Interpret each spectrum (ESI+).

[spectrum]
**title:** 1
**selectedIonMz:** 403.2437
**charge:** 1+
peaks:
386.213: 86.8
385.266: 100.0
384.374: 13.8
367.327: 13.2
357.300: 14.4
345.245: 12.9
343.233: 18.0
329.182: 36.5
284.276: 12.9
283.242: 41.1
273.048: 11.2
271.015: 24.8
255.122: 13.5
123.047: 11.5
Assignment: Tentative composition C19H35N2O7+. This ion alone may not settle the call. RT = 6 s

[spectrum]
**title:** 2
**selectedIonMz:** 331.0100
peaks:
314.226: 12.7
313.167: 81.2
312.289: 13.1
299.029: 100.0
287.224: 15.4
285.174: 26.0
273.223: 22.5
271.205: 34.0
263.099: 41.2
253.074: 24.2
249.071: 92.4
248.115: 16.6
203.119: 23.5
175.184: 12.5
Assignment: Not annotated. RT = 161 s

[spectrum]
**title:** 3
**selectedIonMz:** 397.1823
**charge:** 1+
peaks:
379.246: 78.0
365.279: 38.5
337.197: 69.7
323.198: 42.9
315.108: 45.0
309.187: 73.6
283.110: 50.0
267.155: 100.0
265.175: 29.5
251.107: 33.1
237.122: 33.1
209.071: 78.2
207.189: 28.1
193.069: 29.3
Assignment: Composition C18H30NaO8+; not identified further. A better scan would help confirm this. RT = 168 s

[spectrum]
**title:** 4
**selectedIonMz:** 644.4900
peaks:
627.471: 3.2
584.303: 2.9
301.274: 4.0 (C18H37O3+)
257.248: 9.3 (C16H33O2+)
221.139: 5.9 (C10H21O5+)
177.112: 34.3 (C8H17O4+)
169.196: 4.2 (C12H25+)
133.086: 100.0 (C6H13O3+)
131.070: 4.1 (C6H11O3+)
117.091: 10.9 (C6H13O2+)
113.132: 2.7
111.117: 3.6
104.107: 4.9
97.101: 5.2 (C7H13+)
Assignment: Tentatively CCCCCCCCCCCCOCCOCCOCCOCCOCCOCCOCCOCCOCCOCCO or a related isomer (C32H66O11, [M+NH4]+). RT = 422 s.
Structure candidates for C32H66O11 [M+NH4]+, most likely first: CCCCCCCCCCCCOCCOCCOCCOCCOCCOCCOCCOCCOCCOCCO (70%); other (30%)

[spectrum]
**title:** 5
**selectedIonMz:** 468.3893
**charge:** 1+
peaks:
468.393: 4.9 (C24H54NO7+ precursor)
451.364: 8.6 (C24H51O7+ loss of NH3)
283.175: 19.6 (C12H27O7+)
257.248: 6.6 (C16H33O2+)
239.149: 6.1 (C10H23O6+)
221.139: 2.6
195.123: 6.4 (C8H19O5+)
177.112: 29.9
169.195: 3.2
133.086: 100.0
117.091: 4.9 (C6H13O2+)
111.117: 3.7
104.107: 2.8
97.101: 4.0
Assignment: Tentatively Hexaethylene glycol monododecyl ether, CCCCCCCCCCCCOCCOCCOCCOCCOCCOCCO or a related isomer (C24H50O7, [M+NH4]+). RT = 445 s.
Structure candidates for C24H50O7 [M+NH4]+, most likely first: Hexaethylene glycol monododecyl ether, CCCCCCCCCCCCOCCOCCOCCOCCOCCOCCO (56%); other (44%)

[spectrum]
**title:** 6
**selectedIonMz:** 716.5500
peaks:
671.339: 3.0
329.305: 3.3
285.279: 7.2 (C18H37O2+)
241.253: 3.9
221.139: 5.7 (C10H21O5+)
184.074: 4.0
177.112: 35.7 (C8H17O4+)
175.097: 3.7
135.102: 2.8
133.086: 100.0 (C6H13O3+)
131.070: 5.3 (C6H11O3+)
117.091: 12.2 (C6H13O2+)
111.117: 3.8
97.101: 5.4 (C7H13+)
Assignment: Tentatively CCCCCCCCCCCCCCOCCOCCOCCOCCOCCOCCOCCOCCOCCOCCOCCO or a related isomer (C36H74O12, [M+NH4]+). RT = 493 s.
Structure candidates for C36H74O12 [M+NH4]+, most likely first: CCCCCCCCCCCCCCOCCOCCOCCOCCOCCOCCOCCOCCOCCOCCOCCO (51%); other (49%)

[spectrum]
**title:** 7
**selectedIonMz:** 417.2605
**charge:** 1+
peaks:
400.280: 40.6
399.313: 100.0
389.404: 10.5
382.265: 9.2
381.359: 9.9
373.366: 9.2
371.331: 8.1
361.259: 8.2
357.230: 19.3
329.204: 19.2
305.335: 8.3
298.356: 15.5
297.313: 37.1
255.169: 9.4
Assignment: Tentative composition C18H42O8P+. This ion alone may not settle the call. RT = 594 s

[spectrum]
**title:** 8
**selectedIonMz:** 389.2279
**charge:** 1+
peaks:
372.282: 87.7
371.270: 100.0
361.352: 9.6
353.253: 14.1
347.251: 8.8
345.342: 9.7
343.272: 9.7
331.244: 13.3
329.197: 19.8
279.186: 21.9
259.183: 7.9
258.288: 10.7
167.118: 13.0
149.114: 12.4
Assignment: Losses from the precursor: HCl to 353.253. Low-mass fragments fit 167.118 C9H15N2O+. RT = 595 s

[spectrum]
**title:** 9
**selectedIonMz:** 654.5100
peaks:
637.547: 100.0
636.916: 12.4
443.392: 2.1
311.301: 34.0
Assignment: Likely inorganic or metal-containing ion. RT = 660 s

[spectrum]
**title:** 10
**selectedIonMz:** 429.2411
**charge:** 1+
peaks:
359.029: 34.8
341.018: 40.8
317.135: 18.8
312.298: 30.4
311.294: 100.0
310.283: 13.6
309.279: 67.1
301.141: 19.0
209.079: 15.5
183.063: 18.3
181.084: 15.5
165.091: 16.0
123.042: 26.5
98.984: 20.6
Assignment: Unknown. RT = 714 s

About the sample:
Source: Homo sapiens
Instrument: LTQ Velos ETD
Study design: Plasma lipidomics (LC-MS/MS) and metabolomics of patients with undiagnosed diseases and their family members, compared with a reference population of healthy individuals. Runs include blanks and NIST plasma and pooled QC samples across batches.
Method: LC-MS/MS lipidomics, positive mode
Material: blood plasma
Project: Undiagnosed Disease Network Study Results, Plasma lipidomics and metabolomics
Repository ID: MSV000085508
